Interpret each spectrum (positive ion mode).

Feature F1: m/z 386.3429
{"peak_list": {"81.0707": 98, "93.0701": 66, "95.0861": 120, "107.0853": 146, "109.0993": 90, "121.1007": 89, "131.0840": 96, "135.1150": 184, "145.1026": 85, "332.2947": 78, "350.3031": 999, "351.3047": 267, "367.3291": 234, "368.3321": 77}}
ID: Formula candidates: C23H48NOS+, score 0.21. Small ions: 95.0861 C7H11+, 93.0701 C7H9+, 81.0707 C6H9+. RT 5.6 min.

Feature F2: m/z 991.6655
{"peak_list": {"104.1081": [81, "C5H14NO+"], "123.1125": 62, "145.1018": [82, "C11H13+"], "173.1220": 74, "181.1012": 75, "184.0710": 235, "292.1639": 68, "339.2944": 100, "453.2916": 63, "496.3352": 999, "497.3347": 125, "518.3233": 76, "518.3578": 68, "991.6714": [61, "C48H101N2O14P2+ precursor"]}}
ID: Composition C48H101N2O14P2+; not identified further. A better scan would help confirm this. RT 6.7 min.

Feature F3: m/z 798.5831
{"peak_list": {"309.2578": [82, "C23H33+"], "337.2482": 102, "355.2620": [352, "C24H35O2+"], "356.2604": [76, "C23H34NO2+"], "357.2791": [59, "C24H37O2+"], "373.2717": [719, "C24H37O3+"], "374.2699": [167, "C23H36NO3+"], "391.2812": [999, "C24H39O4+"], "392.2829": 328, "406.1858": [57, "C21H28NO7+"], "407.2430": [112, "C23H35O6+"], "408.3010": 66, "409.2468": 45, "413.2589": 185}}
ID: Best ion formula, uncertain: C48H80NO8+. This ion alone may not settle the call. RT 5.9 min.

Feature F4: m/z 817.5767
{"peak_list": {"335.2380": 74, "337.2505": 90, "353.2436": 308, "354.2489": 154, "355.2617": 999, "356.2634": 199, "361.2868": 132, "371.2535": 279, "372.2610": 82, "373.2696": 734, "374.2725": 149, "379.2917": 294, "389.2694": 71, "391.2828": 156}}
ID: Composition C48H81O10+; not identified further. Some main peaks are unassigned, so the spectrum may be mixed. RT 5.3 min.

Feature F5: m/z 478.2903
{"peak_list": {"85.0294": [92, "C4H5O2+"], "105.0693": [111, "C8H9+"], "107.0667": 74, "131.0846": [108, "C10H11+"], "135.1195": 102, "143.0818": 105, "158.0981": 90, "165.0831": 86, "171.1191": 120, "175.1083": 100, "306.2774": [999, "C20H36NO+"], "307.2793": 244, "330.2074": [78, "C20H28NO3+"], "391.2016": 90}}
ID: Best ion formula, uncertain: C23H45NO7P+. Likely class: Glycerophospholipids. RT 6.1 min.
Structure candidates for C23H44NO7P [M+H]+, most likely first: GP-NAE 18:2, CCCCCC=CCC=CCCCCCCCC(=O)NCCOP(=O)(O)OCC(O)CO 0.40; CCCCCC=CCC=CCCCCCCCC(=O)C(CN)OP(=O)(O)OCC(O)CO 0.05; none of these 0.55

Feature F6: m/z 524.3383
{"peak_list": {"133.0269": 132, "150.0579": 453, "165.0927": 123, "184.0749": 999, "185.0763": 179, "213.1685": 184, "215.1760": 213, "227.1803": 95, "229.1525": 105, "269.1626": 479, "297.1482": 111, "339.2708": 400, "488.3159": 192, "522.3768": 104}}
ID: No confident match or formula. RT 6.1 min.

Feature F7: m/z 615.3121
{"peak_list": {"146.0617": 42, "180.1018": [52, "C10H14NO2+"], "202.0821": 708, "203.0853": 59, "208.0604": [46, "C10H10NO4+"], "281.1581": 58, "313.1503": 999, "314.1527": 182, "315.1651": 215, "325.1495": 478, "326.1537": 69, "327.1623": 74, "490.2280": 33, "615.3095": [137, "C33H44N4NaO6+ precursor"]}}
ID: [M+Na]+ of C33H44N4O6, probably Urobilinogen, CCC1=C(C)C(Cc2[nH]c(Cc3[nH]c(CC4NC(=O)C(C)=C4CC)c(C)c3CCC(=O)O)c(CCC(=O)O)c2C)NC1=O. Likely class: Tetrapyrroles and derivatives. RT 5.6 min.
Structure candidates for C33H44N4O6 [M+Na]+, most likely first: Urobilinogen, CCC1=C(C)C(Cc2[nH]c(Cc3[nH]c(CC4NC(=O)C(C)=C4CC)c(C)c3CCC(=O)O)c(CCC(=O)O)c2C)NC1=O 0.71; CCC1=C(C)C(Cc2[nH]c(Cc3[nH]c(CC4NC(=O)C(CC)=C4C)c(C)c3CCC(=O)O)c(CCC(=O)O)c2C)NC1=O 0.08; none of these 0.21

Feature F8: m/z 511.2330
{"peak_list": {"121.1023": [92, "C9H13+"], "149.0999": [90, "C7H17OS+"], "152.0810": 105, "157.1004": [88, "C12H13+"], "165.0881": [128, "C8H14NaO2+"], "184.0784": 135, "185.1308": 95, "197.1289": 91, "207.1413": [127, "C10H23O2S+"], "397.3163": 135, "413.2161": 115, "413.2646": [999, "C24H38NaO4+"], "414.2688": 234, "431.2766": [105, "C24H40NaO5+"]}}
ID: Best ion formula, uncertain: C24H40NaO8S+. A better scan would help confirm this. RT 4.7 min.

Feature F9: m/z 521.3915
{"peak_list": {"129.1020": [401, "C6H13N2O+"], "130.0838": 384, "147.1112": [674, "C6H15N2O2+"], "171.0925": [195, "C11H11N2+"], "197.1078": [310, "C13H13N2+"], "197.1272": [283, "C10H17N2O2+"], "215.1185": [375, "C13H15N2O+"], "321.2521": [253, "C19H33N2O2+"], "339.2646": [230, "C19H35N2O3+"], "485.3710": [999, "C30H49N2O3+"], "486.3738": 279, "503.3810": [766, "C30H51N2O4+"], "504.3851": 257, "521.3922": [632, "C30H53N2O5+ precursor"]}}
ID: [M+H]+ of C30H52N2O5; probably Lys-DCA, CC(CCC(=O)NC(CCCCN)C(=O)O)C1CCC2C3CCC4CC(O)CCC4(C)C3CC(O)C12C or a near isomer. RT 5.1 min.
Structure candidates for C30H52N2O5 [M+H]+, most likely first: Lys-DCA, CC(CCC(=O)NC(CCCCN)C(=O)O)C1CCC2C3CCC4CC(O)CCC4(C)C3CC(O)C12C 0.20; Lys-CDCA, CC(CCC(=O)NC(CCCCN)C(=O)O)C1CCC2C3C(O)CC4CC(O)CCC4(C)C3CCC12C 0.12; CC(CCC(=O)NC(CCCCN)C(=O)O)C1CCC2C3C(O)CC4CCCCC4(C)C3CC(O)C12C (in silico) 0.03; none of these 0.65

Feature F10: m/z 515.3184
{"peak_list": {"112.1130": [251, "C7H14N+"], "146.0963": [302, "C10H12N+"], "168.0825": 47, "180.1102": 47, "229.1516": 75, "232.1849": 52, "259.1768": [999, "C11H23N4O3+"], "260.1826": 209, "261.1873": 73, "287.1736": 203, "288.1691": [61, "C16H22N3O2+"], "415.2260": 47, "481.2919": 44, "515.3224": [193, "C28H43N4O5+ precursor"]}}
ID: Likely formula C28H42N4O5 ([M+H]+, ion C28H43N4O5+). RT 5.1 min.

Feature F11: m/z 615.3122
{"peak_list": {"146.0553": [81, "C4H8N3O3+"], "180.1013": [42, "C10H14NO2+"], "202.0822": 732, "203.0849": 63, "281.1302": 34, "281.1608": 44, "313.1490": 999, "314.1534": 177, "315.1595": 52, "325.1490": 514, "326.1553": 93, "327.1653": 40, "490.2317": 62, "615.3136": [127, "C33H44N4NaO6+ precursor"]}}
ID: [M+Na]+ of C33H44N4O6, probably Urobilinogen, CCC1=C(C)C(Cc2[nH]c(Cc3[nH]c(CC4NC(=O)C(C)=C4CC)c(C)c3CCC(=O)O)c(CCC(=O)O)c2C)NC1=O. RT 5.6 min.
Structure candidates for C33H44N4O6 [M+Na]+, most likely first: Urobilinogen, CCC1=C(C)C(Cc2[nH]c(Cc3[nH]c(CC4NC(=O)C(C)=C4CC)c(C)c3CCC(=O)O)c(CCC(=O)O)c2C)NC1=O 0.72; CCC1=C(C)C(Cc2[nH]c(Cc3[nH]c(CC4NC(=O)C(CC)=C4C)c(C)c3CCC(=O)O)c(CCC(=O)O)c2C)NC1=O 0.08; none of these 0.20

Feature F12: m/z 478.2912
{"peak_list": {"121.0991": 50, "135.1186": 41, "149.0875": 56, "162.0944": 56, "184.0750": 122, "190.0544": 55, "201.1583": 41, "203.1045": [45, "C13H15O2+"], "206.1032": 56, "270.1656": 41, "306.2278": 65, "306.2784": [999, "C20H36NO+"], "307.2801": 134, "308.2841": 42}}
ID: Likely formula C23H44NO7P ([M+H]+, ion C23H45NO7P+). Likely class: Glycerophospholipids. RT 6.0 min.
Structure candidates for C23H44NO7P [M+H]+, most likely first: GP-NAE 18:2, CCCCCC=CCC=CCCCCCCCC(=O)NCCOP(=O)(O)OCC(O)CO 0.39; CCCCCC=CCC=CCCCCCCCC(=O)C(CN)OP(=O)(O)OCC(O)CO 0.08; none of these 0.53

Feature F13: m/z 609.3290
{"peak_list": {"124.0764": [100, "C7H10NO+"], "164.0690": 70, "180.1016": [999, "C10H14NO2+"], "181.1030": 114, "182.0824": [76, "C9H12NO3+"], "197.0797": [59, "C10H13O4+"], "287.1375": 64, "303.1690": 393, "304.1753": 78, "317.1557": 30, "411.2148": 51, "447.2391": 36, "527.2064": 42, "545.2107": 38}}
ID: Likely formula C33H44N4O7 ([M+H]+, ion C33H45N4O7+). Likely class: Tetrapyrroles and derivatives. A better scan would help confirm this. RT 4.7 min.
Structure candidates for C33H44N4O7 [M+H]+, most likely first: CCC1=C(C)C(Cc2[nH]c(Cc3[nH]c(CC4NC(=O)C(C)=C4CCO)c(C)c3CCC(=O)O)c(CCC(=O)O)c2C)NC1=O 0.22; CC=C1C(=O)NC(Cc2[nH]c(Cc3[nH]c(=CC4NC(=O)C(C)C4CC)c(=CO)c3CCC(=O)O)c(CCC(=O)O)c2C)C1C 0.03; CCC1C(=O)NC(Cc2[nH]c(Cc3[nH]c(C=C4NC(=O)C(C)C4CC)c(C)c3CCC(=O)O)c(CCC(=O)O)c2C)C1=CO 0.03; none of these 0.72

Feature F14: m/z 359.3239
{"peak_list": {"91.0552": [128, "C7H7+"], "95.0869": [147, "C7H11+"], "105.0718": 129, "107.0859": [158, "C8H11+"], "109.0997": [142, "C8H13+"], "123.1214": 193, "128.0644": 119, "131.0824": [107, "C5H11N2O2+"], "133.0637": [103, "C9H9O+"], "175.1111": [132, "C12H15O+"], "199.1477": 135, "324.2882": [999, "C20H38NO2+"], "325.2941": 144, "341.3114": 140}}
ID: Best ion formula, uncertain: C20H43N2O3+. A better scan would help confirm this. RT 5.3 min.

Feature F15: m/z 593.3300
{"peak_list": {"124.0739": 57, "132.0778": [63, "C4H10N3O2+"], "151.1142": 58, "161.1280": [46, "C7H17N2O2+"], "180.1022": [999, "C10H14NO2+"], "181.1057": 73, "188.0682": 86, "301.1752": [46, "C14H25N2O5+"], "303.1725": 155, "304.1718": [117, "C21H22NO+"], "343.1650": [259, "C19H23N2O4+"], "344.1694": 91, "345.1745": [52, "C14H25N4O6+"], "549.3090": [48, "C31H41N4O5+"]}}
ID: Likely formula C33H44N4O6 ([M+H]+, ion C33H45N4O6+). Likely class: Tetrapyrroles and derivatives. RT 5.4 min.
Structure candidates for C33H44N4O6 [M+H]+, most likely first: Urobilinogen, CCC1=C(C)C(Cc2[nH]c(Cc3[nH]c(CC4NC(=O)C(C)=C4CC)c(C)c3CCC(=O)O)c(CCC(=O)O)c2C)NC1=O 0.47; CCC1=C(C)C(Cc2[nH]c(Cc3[nH]c(CC4NC(=O)C(CC)=C4C)c(C)c3CCC(=O)O)c(CCC(=O)O)c2C)NC1=O 0.04; CCC1=C(C)C(Cc2[nH]c(Cc3[nH]c(C=C4NC(=O)C(C)C4CC)c(C)c3CCC(=O)O)c(CCC(=O)O)c2C)NC1=O 0.04; none of these 0.45

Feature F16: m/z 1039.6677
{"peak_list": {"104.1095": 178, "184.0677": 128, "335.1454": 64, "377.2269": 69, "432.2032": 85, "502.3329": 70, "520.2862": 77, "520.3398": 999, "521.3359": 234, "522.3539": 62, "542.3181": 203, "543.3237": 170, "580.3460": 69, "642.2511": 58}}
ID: Best ion formula, uncertain: C52H101N2O14P2+. A better scan would help confirm this. Some main peaks are unassigned, so the spectrum may be mixed. RT 6.5 min.

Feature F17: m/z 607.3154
{"peak_list": {"120.0847": 41, "124.0788": 45, "136.0744": 37, "180.1023": [999, "C10H14NO2+"], "197.0843": 110, "202.1484": 46, "301.1531": 35, "303.1707": [319, "C17H23N2O3+"], "315.1319": 42, "480.3331": 37}}
ID: Likely formula C33H42N4O7 ([M+H]+, ion C33H43N4O7+). RT 4.6 min.

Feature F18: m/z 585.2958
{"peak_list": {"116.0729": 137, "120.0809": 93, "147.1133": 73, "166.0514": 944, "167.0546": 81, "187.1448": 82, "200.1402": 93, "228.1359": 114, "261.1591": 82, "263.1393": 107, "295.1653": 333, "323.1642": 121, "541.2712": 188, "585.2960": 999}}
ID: Formula candidates: C32H45N2O6S+, score 0.11. Small ions: 120.0809 C8H10N+. RT 4.0 min.

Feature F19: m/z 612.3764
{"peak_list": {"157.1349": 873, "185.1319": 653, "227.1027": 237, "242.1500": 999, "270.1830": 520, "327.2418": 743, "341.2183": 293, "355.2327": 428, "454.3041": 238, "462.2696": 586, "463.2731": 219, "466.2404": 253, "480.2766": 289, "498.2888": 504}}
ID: Small ions: 157.1349 C8H17N2O+. RT 4.3 min.

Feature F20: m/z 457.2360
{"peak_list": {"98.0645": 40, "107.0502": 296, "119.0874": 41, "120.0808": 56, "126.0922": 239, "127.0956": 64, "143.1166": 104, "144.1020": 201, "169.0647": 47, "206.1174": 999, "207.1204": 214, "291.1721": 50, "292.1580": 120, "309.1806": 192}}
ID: A weak lead: LPC 11:1;O2, C19H38NO9P, [M+H]+. What was isolated is the M+1 isotope of that ion. RT 4.0 min.

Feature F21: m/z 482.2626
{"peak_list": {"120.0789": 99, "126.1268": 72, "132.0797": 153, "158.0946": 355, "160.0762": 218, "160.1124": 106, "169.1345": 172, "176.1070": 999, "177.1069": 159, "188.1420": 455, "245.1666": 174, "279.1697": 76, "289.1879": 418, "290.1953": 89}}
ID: Formula candidates: C27H36N3O5+, score 0.10. Small ions: 160.1124 C11H14N+, 126.1268 C8H16N+. RT 5.3 min.

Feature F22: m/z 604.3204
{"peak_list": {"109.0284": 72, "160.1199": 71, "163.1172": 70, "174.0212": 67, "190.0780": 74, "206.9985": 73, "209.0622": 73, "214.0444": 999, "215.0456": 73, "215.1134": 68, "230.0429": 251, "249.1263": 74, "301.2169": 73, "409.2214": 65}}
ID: No annotation. RT 6.1 min.

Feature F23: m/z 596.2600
{"peak_list": {"126.0231": [278, "C2H8NO3S+"], "159.1174": [96, "C12H15+"], "199.1478": [159, "C15H19+"], "208.0655": [258, "C7H14NO4S+"], "209.1301": 151, "213.1633": [111, "C16H21+"], "227.1445": 296, "227.1785": [155, "C17H23+"], "241.1956": [109, "C18H25+"], "319.2432": 266, "337.2529": 858, "338.2560": 173, "462.2683": 999, "463.2725": 292}}
ID: [M+H]+ of C26H45NO10S2; a weak lead is 3-Sulfocholyltaurine, CC(CCC(=O)NCCS(=O)(=O)O)C1CCC2C3C(O)CC4CC(OS(=O)(=O)O)CCC4(C)C3CC(O)C12C or something close to it. Likely class: Steroids and steroid derivatives. RT 4.1 min.
Structure candidates for C26H45NO10S2 [M+H]+, most likely first: 3-Sulfocholyltaurine, CC(CCC(=O)NCCS(=O)(=O)O)C1CCC2C3C(O)CC4CC(OS(=O)(=O)O)CCC4(C)C3CC(O)C12C 0.40; CC(CCC(=O)NCCS(=O)(=O)O)C1CCC2C3C(OS(=O)(=O)O)CC4CC(O)CCC4(C)C3CC(O)C12C 0.13; CC(CCC(=O)NCCS(=O)(=O)O)C1CCC2C3C(OS(=O)(=O)O)C(O)C4CC(O)CCC4(C)C3CCC12C 0.06; none of these 0.41

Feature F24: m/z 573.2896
{"peak_list": {"95.0836": 66, "116.0652": 74, "120.0775": [75, "C3H10N3O2+"], "130.0624": 74, "147.1163": [77, "C11H15+"], "154.0527": 81, "154.0919": 81, "170.0797": 138, "172.0964": [78, "C8H14NO3+"], "237.1567": [75, "C8H21N4O4+"], "239.1392": [96, "C12H19N2O3+"], "263.1306": [107, "C16H15N4+"], "283.1644": [999, "C14H23N2O4+"], "284.1581": 165}}
ID: Best ion formula, uncertain: C29H41N4O8+. A better scan would help confirm this. RT 5.1 min.

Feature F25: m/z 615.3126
{"peak_list": {"146.0557": [63, "C4H8N3O3+"], "180.0996": 44, "190.0826": 53, "202.0818": 739, "203.0852": 44, "208.0611": [44, "C10H10NO4+"], "313.1501": 999, "314.1517": 225, "315.1672": 154, "325.1497": 501, "326.1552": 103, "327.1602": 57, "490.2267": 54, "615.3099": [167, "C33H44N4NaO6+ precursor"]}}
ID: [M+Na]+ of C33H44N4O6, probably Urobilinogen, CCC1=C(C)C(Cc2[nH]c(Cc3[nH]c(CC4NC(=O)C(C)=C4CC)c(C)c3CCC(=O)O)c(CCC(=O)O)c2C)NC1=O. RT 5.6 min.
Structure candidates for C33H44N4O6 [M+Na]+, most likely first: Urobilinogen, CCC1=C(C)C(Cc2[nH]c(Cc3[nH]c(CC4NC(=O)C(C)=C4CC)c(C)c3CCC(=O)O)c(CCC(=O)O)c2C)NC1=O 0.72; CCC1=C(C)C(Cc2[nH]c(Cc3[nH]c(CC4NC(=O)C(CC)=C4C)c(C)c3CCC(=O)O)c(CCC(=O)O)c2C)NC1=O 0.08; none of these 0.20

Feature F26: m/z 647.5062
{"peak_list": {"109.1015": [119, "C8H13+"], "135.1191": 93, "147.1156": [134, "C11H15+"], "223.1704": [56, "C14H23O2+"], "243.2056": 94, "258.2003": 71, "261.2183": 75, "262.2270": 52, "279.2306": [999, "C18H31O2+"], "280.2375": 172, "297.2402": [372, "C18H33O3+"], "327.2303": [53, "C22H31O2+"], "335.2162": 104, "338.1663": 51}}
ID: Best ion formula, uncertain: C36H71O9+. A better scan would help confirm this. RT 6.2 min.
Structure candidates for C36H70O9 [M+H]+, most likely first: O=C(O)CCCCCCCC(O)C(O)CCCCCCCCOC(=O)CCCCCCCC(O)C(O)CCCCCCCCO 0.15; none of these 0.85

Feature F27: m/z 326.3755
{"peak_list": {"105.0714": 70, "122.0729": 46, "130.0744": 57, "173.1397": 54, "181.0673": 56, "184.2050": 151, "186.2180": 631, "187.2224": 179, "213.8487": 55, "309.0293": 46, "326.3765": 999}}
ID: [M]+ of C22H48N; a weak lead is Didecyl-dimethylammonium, CCCCCCCCCC[N+](C)(C)CCCCCCCCCC or something close to it. RT 6.1 min.

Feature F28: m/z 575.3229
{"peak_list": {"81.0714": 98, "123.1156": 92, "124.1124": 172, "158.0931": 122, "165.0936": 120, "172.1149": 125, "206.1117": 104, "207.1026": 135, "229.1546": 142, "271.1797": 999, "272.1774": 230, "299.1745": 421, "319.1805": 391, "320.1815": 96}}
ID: Small ions: 124.1124 C8H14N+, 81.0714 C6H9+. RT 6.0 min.

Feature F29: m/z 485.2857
{"peak_list": {"98.9848": [176, "H4O4P+"], "109.1056": 74, "133.1026": [94, "C10H13+"], "155.0104": [474, "C3H8O5P+"], "165.0522": 66, "173.0212": [85, "C3H10O6P+"], "173.1381": 79, "203.0583": 65, "211.0911": 74, "237.2165": 70, "313.2714": [999, "C19H37O3+"], "314.2772": 172, "342.1978": 62, "375.2171": [66, "C15H36O8P+"]}}
ID: Likely the lipid LPG 16:0 (C22H45O9P, [M+H]+). RT 6.5 min.

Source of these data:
Source: Mus musculus
MS platform: maXis
Preparation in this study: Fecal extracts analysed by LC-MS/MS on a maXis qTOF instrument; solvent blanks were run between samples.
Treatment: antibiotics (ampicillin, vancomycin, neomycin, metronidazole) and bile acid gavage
Method: maXis qTOF, LC-MS/MS
Material: feces
Time: before antibiotics
Project: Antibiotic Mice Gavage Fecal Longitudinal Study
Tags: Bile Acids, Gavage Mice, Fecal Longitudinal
